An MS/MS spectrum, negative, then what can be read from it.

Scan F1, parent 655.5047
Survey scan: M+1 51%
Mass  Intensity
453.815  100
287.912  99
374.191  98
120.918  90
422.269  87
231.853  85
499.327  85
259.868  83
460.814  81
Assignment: Likely inorganic or metal-containing ion. RT 549 s. Collision energy 35.

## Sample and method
Species: Homo sapiens
MS platform: Obitrap ID-X Tribrid
Clinical group: deceased body donor
Method: HILIC, negative ESI, metabolomics
Time: 790 days post-mortem
Material: tibial bone
Decomposition stage: Skeletonised
Dataset: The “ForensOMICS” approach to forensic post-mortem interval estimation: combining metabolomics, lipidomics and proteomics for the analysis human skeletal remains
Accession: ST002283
